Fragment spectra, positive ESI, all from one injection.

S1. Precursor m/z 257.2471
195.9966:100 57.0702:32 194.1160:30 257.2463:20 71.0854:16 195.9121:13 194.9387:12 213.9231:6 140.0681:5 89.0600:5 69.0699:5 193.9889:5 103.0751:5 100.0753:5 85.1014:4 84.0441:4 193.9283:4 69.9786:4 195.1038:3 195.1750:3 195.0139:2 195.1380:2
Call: Peaks explained: 103.0751 C5H11O2+, 71.0854 C5H11+, 69.0699 C5H9+, 57.0702 C4H9+. C16H33O2+; most likely C16H32O2 as [M+H]+. No structure assigned. Some main peaks are unassigned, so the spectrum may be mixed.

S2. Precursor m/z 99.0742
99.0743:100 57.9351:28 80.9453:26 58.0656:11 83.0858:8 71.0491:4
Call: No confident match or formula.

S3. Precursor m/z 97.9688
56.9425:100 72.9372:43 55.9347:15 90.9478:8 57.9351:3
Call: Reads as inorganic or metal-containing ion. Confidence 0.80.

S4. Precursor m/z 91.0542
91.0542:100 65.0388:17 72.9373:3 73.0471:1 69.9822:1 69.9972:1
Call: Small ions: 65.0388 C5H5+. Formula candidates: C7H7+ (score 0.85, explains 45%).

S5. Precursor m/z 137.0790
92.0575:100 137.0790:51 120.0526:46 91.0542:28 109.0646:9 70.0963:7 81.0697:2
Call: Mass differences fit NH3 to 120.0526, CH3NO to 92.0575.

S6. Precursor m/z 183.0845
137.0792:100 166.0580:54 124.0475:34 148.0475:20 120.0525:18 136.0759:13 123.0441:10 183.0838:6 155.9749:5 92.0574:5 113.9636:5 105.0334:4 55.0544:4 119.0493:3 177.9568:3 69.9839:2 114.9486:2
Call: Mass differences fit NH3 to 166.0580, H2O + NH3 to 148.0475, CH2O2 to 137.0792. Formula candidates: C5H12N4NaO2+ (score 0.40, explains 53%).

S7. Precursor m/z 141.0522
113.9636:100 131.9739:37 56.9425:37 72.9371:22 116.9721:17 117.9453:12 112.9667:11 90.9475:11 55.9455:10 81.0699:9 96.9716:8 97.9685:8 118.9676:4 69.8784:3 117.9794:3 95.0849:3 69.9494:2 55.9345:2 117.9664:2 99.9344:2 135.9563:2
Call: Reads as inorganic or metal-containing ion. Confidence 0.80.

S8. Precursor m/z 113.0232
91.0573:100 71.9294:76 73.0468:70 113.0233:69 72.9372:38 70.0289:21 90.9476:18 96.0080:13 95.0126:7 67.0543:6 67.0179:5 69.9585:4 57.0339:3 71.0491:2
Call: Best ion formula, uncertain: C5H5O3+. This spectrum alone may not be enough to confirm it. Some main peaks are unassigned, so the spectrum may be mixed.

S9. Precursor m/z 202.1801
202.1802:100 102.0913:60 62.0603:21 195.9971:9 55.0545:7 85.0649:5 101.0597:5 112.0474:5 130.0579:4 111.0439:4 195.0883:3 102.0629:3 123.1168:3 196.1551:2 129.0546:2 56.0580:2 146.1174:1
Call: Fragment formulas: 102.0913 C5H12NO+, 62.0603 C2H8NO+, 55.0545 C4H7+. Likely 4-Hydroxy-1-(2-hydroxyethyl)-2,2,6,6-tetramethylpiperidine, CC1(C)CC(O)CC(C)(C)N1CCO (C11H23NO2, [M+H]+). Confidence 0.75.
Ranked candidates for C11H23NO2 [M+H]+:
- 4-Hydroxy-1-(2-hydroxyethyl)-2,2,6,6-tetramethylpiperidine, CC1(C)CC(O)CC(C)(C)N1CCO: 0.75
- 1-(2-hydroxyethyl)-2,2,5,6-tetramethylpiperidin-4-ol, CC1C(O)CC(C)(C)N(CCO)C1C: 0.04
- 1-(2-hydroxyethyl)-2,2,5,5-tetramethylpiperidin-4-ol, CC1(C)CN(CCO)C(C)(C)CC1O: 0.04
- not listed: 0.17

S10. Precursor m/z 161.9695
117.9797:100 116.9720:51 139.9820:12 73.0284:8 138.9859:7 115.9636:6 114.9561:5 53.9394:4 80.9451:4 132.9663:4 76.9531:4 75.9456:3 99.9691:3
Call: Reads as inorganic or metal-containing ion. Confidence 0.80.

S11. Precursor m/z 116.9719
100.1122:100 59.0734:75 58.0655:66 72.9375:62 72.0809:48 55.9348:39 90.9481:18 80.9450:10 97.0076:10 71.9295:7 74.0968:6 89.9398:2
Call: No confident match or formula.

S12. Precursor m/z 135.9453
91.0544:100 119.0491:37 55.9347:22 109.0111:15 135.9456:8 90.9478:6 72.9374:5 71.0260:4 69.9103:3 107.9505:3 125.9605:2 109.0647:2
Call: Reads as inorganic or metal-containing ion. Confidence 0.80.

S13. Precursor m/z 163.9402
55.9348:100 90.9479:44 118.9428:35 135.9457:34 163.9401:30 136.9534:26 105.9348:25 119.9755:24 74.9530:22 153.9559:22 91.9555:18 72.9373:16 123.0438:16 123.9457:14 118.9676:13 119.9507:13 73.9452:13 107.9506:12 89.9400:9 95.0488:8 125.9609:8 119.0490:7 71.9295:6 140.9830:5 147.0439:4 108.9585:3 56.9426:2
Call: Reads as inorganic or metal-containing ion. Confidence 0.80.

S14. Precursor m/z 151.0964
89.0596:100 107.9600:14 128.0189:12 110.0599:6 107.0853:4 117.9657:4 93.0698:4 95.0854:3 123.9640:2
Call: Likely Triethylene glycol, OCCOCCOCCO (C6H14O4, [M+H]+). Class: Organooxygen compounds. Confidence 0.78.
Ranked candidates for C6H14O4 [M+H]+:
- Triethylene glycol, OCCOCCOCCO: 0.78
- not listed: 0.22

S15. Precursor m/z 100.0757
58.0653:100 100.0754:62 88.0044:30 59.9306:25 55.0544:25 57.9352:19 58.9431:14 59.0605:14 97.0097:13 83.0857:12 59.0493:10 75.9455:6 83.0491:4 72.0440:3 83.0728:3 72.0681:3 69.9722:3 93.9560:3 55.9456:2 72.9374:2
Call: Mass differences fit C2H2O to 58.0653, CH3NO to 55.0544. Fragments: 83.0491 C5H7O+, 59.0493 C3H7O+, 58.0653 C3H8N+, 55.0544 C4H7+. Composition C5H10NO+; not identified further.
